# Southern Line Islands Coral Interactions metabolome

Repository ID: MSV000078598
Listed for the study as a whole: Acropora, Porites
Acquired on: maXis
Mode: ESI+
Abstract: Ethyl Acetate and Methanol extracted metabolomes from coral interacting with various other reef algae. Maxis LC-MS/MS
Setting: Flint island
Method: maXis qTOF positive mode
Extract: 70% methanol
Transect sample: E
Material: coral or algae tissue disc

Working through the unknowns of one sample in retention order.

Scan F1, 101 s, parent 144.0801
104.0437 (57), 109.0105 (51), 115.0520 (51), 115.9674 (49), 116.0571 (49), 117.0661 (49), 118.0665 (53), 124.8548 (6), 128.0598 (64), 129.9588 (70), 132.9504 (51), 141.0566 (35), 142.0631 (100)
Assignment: Tentative composition C10H10N+. This scan alone may not settle the call. Much of the strong signal is not assigned to this ion.

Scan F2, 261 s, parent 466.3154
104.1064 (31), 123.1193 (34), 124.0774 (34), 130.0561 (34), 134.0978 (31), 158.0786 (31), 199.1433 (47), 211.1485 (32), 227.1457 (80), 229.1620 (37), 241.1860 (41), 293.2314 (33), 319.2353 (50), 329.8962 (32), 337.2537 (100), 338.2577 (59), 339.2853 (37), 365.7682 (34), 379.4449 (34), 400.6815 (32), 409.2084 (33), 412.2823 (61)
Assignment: Main product ions: 412.2823 C26H38NO3+, 337.2537 C24H33O+, 227.1457 C16H19O+. Tentative composition C26H44NO6+.

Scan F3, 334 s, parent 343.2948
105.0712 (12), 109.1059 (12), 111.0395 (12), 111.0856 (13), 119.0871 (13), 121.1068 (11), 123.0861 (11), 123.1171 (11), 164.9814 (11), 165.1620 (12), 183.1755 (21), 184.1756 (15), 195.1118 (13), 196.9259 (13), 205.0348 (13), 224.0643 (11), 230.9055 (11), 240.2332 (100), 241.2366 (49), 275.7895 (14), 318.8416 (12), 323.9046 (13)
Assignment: Peaks explained: 240.2332 C15H30NO+, 183.1755 C12H23O+. Tentative composition C19H39N2O3+. Much of the strong signal is not assigned to this ion.

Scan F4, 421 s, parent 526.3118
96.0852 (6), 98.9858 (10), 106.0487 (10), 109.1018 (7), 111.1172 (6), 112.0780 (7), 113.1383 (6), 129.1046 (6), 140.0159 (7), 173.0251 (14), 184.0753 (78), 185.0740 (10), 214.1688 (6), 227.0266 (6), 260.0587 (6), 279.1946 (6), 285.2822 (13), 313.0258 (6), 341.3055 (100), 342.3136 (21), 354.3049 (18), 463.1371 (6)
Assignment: Main product ions: 341.3055 C21H41O3+, 285.2822 C18H37O2+, 279.1946 C17H27O3+, 109.1018 C8H13+, 106.0487 C3H8NO3+, 98.9858 H4O4P+. A weak lead: LPS 18:0, C24H48NO9P, [M+H]+. Confidence 0.53.

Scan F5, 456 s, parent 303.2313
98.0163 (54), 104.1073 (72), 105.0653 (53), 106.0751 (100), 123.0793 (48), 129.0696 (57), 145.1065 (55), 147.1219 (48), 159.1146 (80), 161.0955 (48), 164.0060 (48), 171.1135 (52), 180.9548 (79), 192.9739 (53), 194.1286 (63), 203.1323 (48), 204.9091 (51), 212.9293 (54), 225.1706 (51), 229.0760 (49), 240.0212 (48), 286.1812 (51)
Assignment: Fragment formulas: 161.0955 C11H13O+, 129.0696 C10H9+, 123.0793 C8H11O+. Tentative composition C20H31O2+. Much of the strong signal is not assigned to this ion.

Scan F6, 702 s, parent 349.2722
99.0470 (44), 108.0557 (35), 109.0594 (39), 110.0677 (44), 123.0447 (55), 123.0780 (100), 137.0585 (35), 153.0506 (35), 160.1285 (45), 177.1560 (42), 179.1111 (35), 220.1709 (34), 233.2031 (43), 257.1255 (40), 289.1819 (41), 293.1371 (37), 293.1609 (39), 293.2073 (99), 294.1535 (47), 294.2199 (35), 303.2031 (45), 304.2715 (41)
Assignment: Tentative composition C22H37O3+. This scan alone may not settle the call. Much of the strong signal is not assigned to this ion.

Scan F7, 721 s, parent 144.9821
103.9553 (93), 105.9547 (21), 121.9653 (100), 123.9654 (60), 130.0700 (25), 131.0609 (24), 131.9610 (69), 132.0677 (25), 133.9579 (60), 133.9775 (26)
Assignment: Likely inorganic or metal-containing ion. Confidence 0.80.

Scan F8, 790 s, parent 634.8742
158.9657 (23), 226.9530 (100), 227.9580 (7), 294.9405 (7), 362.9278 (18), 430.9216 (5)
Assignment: Likely inorganic or metal-containing ion. Confidence 0.80.

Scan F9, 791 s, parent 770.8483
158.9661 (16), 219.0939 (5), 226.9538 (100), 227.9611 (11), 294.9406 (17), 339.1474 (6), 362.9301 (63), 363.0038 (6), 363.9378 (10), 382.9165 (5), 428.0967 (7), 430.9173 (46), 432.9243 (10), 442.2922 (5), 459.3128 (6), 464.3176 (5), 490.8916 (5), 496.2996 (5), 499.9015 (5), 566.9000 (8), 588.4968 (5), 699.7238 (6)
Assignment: Reads as salt cluster ion (C11H7O18F6Na10+). This scan alone may not settle the call. Confidence 0.83.
